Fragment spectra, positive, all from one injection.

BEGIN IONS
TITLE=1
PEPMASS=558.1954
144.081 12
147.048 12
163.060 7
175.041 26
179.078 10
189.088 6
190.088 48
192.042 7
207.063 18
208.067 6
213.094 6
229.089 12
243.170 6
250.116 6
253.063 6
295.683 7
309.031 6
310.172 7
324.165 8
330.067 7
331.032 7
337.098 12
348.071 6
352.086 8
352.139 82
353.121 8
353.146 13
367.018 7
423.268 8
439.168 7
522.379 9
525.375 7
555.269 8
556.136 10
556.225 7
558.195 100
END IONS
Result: Ion formula probably C28H32NO11+. This scan alone may not settle the call. Eluted at 181 s.
Peaks:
m/z 144.081 C10H10N+
m/z 163.060 C6H11O5+
m/z 207.063 C11H11O4+
m/z 348.071 C16H14NO8+
m/z 352.086 C12H18NO11+
m/z 352.139 C17H22NO7+
m/z 353.121 C17H21O8+
m/z 558.195 precursor

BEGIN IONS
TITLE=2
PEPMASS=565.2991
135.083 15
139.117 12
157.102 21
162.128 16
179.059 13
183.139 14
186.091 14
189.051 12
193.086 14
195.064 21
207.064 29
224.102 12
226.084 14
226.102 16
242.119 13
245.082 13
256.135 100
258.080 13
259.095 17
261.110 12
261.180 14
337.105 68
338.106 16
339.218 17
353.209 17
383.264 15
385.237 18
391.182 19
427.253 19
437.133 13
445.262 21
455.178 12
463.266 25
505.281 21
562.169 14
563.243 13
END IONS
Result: Neutral losses: C6H12O6 to 385.237. Fragments with one fitting formula: 162.128 C11H16N+, 157.102 C12H13+. Eluted at 193 s.

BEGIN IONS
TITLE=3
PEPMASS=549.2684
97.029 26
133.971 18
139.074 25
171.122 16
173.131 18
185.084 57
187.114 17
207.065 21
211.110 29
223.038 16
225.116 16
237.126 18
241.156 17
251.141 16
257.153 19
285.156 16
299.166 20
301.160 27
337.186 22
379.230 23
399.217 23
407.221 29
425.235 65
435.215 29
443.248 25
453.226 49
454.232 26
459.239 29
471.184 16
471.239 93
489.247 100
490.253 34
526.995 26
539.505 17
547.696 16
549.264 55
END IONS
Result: Ion formula probably C29H41O10+. Eluted at 198 s.
Peaks:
m/z 97.029 C5H5O2+
m/z 139.074 C8H11O2+
m/z 173.131 C13H17+
m/z 207.065 C11H11O4+
m/z 211.110 C15H15O+
m/z 237.126 C17H17O+
m/z 251.141 C18H19O+
m/z 257.153 C17H21O2+
m/z 285.156 C11H25O8+
m/z 299.166 C19H23O3+
m/z 301.160 C22H21O+
m/z 337.186 C15H29O8+
m/z 379.230 C18H35O8+
m/z 399.217 C24H31O5+
m/z 407.221 C26H31O4+
m/z 435.215 C27H31O5+
m/z 453.226 C27H33O6+
m/z 459.239 C26H35O7+
m/z 471.239 C27H35O7+
m/z 489.247 C27H37O8+
m/z 549.264 precursor

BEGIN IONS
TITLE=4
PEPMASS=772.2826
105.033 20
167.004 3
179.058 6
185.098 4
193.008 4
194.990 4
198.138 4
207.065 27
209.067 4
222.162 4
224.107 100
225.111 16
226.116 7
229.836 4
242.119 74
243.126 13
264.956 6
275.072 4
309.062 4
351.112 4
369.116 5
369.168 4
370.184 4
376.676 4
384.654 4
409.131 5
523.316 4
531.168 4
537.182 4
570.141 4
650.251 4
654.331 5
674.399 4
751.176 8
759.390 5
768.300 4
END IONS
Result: Ion formula probably C38H46NO16+. Eluted at 216 s.
Peaks:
m/z 105.033 C7H5O+
m/z 207.065 C11H11O4+
m/z 224.107 C15H14NO+
m/z 242.119 C15H16NO2+
m/z 275.072 C18H11O3+
m/z 369.116 C17H21O9+
m/z 369.168 C22H25O5+
m/z 570.141 C24H28NO15+

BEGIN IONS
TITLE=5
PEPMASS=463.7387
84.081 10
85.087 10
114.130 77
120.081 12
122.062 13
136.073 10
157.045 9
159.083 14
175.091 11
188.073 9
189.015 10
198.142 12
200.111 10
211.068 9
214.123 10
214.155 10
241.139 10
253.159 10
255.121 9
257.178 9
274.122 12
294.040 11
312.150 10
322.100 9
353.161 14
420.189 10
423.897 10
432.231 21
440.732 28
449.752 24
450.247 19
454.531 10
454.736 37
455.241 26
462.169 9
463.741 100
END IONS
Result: Fragments with one fitting formula: 120.081 C8H10N+, 84.081 C5H10N+. Eluted at 219 s.

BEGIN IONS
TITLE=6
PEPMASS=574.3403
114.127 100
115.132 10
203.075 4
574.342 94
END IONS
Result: Ion formula probably C33H44N5O4+. Eluted at 232 s.
Peaks:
m/z 114.127 C7H16N+
m/z 574.342 precursor
Possible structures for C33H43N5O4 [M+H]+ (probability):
CC(C)CC(C(=O)NC1C(=O)NC(Cc2c[nH]c3ccccc23)C(=O)NC=Cc2ccc(cc2)OC1C(C)C)N(C)C (0.20)
CCC(C)C(C(=O)NC1C(=O)NC(Cc2c[nH]c3ccccc23)C(=O)NC=Cc2ccc(cc2)OC1C(C)C)N(C)C (0.14)
not listed (0.66)

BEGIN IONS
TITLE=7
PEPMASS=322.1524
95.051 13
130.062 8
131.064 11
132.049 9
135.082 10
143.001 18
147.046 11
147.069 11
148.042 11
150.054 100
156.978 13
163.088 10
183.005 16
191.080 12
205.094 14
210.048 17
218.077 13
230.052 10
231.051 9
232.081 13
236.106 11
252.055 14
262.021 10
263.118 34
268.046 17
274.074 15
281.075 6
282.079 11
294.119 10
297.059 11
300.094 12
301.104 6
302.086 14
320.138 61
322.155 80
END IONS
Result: Ion formula probably C19H20N3O2+. This scan alone may not settle the call. Eluted at 246 s.

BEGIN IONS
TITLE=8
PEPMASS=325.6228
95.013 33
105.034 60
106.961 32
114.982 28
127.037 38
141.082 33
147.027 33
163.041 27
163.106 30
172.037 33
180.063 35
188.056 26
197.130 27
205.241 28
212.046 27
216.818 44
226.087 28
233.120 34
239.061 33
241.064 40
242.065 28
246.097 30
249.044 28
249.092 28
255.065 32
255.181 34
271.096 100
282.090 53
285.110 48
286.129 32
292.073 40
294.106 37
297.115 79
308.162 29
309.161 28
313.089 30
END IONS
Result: Fragments with one fitting formula: 95.013 C5H3O2+. Eluted at 291 s.

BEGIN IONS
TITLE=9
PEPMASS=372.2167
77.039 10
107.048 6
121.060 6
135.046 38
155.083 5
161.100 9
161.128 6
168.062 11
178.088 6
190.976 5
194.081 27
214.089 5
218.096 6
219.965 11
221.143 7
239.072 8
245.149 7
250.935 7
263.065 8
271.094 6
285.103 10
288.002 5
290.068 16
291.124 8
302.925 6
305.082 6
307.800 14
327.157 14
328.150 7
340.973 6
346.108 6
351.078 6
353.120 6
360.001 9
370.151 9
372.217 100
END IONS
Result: Ion formula probably C22H30NO4+. Eluted at 304 s.

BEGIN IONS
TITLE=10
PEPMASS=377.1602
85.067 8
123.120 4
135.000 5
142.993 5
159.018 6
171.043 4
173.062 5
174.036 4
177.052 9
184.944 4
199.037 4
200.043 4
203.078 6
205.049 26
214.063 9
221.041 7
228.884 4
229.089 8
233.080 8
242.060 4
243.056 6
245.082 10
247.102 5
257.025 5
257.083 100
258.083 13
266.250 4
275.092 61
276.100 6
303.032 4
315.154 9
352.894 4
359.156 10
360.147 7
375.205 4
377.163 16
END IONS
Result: Composition C20H25O7+; not identified further. This scan alone may not settle the call. Eluted at 384 s.

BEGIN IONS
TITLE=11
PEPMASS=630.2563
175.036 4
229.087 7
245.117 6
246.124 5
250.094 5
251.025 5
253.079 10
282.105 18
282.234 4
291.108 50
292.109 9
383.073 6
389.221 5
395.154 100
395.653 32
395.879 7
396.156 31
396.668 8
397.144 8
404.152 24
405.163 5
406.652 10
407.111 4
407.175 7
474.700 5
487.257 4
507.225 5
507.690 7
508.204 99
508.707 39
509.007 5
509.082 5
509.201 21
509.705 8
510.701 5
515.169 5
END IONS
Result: Candidate ion formulas, none certain: C32H40NO12+, score 0.10. Eluted at 401 s.

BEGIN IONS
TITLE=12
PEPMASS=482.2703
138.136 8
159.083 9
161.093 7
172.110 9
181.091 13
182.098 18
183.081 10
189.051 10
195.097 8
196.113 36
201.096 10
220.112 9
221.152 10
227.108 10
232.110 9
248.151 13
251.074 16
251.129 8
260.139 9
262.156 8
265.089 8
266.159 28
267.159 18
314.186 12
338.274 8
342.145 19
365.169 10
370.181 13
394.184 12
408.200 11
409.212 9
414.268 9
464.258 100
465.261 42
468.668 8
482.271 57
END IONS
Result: Candidate ion formulas, none certain: C24H40N3O5S+, score 0.11. Neutral losses: H2O to 464.258. Eluted at 404 s.

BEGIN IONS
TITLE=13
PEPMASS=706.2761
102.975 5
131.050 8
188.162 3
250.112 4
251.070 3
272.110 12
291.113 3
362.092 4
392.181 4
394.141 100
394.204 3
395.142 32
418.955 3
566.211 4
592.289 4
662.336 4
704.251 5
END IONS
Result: Not annotated. Eluted at 409 s.

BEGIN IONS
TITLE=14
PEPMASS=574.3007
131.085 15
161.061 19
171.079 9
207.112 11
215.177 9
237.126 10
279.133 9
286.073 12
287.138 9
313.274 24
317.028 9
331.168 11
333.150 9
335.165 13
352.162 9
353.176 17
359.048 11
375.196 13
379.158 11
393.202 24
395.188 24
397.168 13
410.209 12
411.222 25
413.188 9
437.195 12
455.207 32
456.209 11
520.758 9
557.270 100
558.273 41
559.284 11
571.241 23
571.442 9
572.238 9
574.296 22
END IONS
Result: Neutral losses: NH3 to 557.270. Eluted at 417 s.

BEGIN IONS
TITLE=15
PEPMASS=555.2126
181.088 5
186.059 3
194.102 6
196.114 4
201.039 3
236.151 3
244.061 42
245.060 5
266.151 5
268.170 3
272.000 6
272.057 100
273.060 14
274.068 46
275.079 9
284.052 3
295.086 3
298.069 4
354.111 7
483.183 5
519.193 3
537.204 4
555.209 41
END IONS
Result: Candidate ion formulas, none certain: C24H35N4O9S+, score 0.14. Eluted at 428 s.

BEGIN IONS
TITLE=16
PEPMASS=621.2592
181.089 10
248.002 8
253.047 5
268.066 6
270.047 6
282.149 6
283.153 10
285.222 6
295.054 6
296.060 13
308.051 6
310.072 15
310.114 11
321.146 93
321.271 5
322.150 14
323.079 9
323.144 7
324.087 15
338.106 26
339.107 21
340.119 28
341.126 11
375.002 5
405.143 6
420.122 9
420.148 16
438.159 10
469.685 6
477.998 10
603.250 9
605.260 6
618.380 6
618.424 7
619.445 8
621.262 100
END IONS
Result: Candidate ion formulas, none certain: C37H37N2O7+, score 0.13. Eluted at 496 s.

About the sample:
Organism or sample type: Citrus sinensis
Mass spectrometer: maXis 4G
Preparation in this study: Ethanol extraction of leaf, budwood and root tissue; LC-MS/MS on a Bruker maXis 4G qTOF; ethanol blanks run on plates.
Strain: Valencia scion
Material: Roots
Health: Sick
Extract: ethanol
Genotype: rootstock Swingle
Setting: orchard grove
Disease rating: 4.5
Study: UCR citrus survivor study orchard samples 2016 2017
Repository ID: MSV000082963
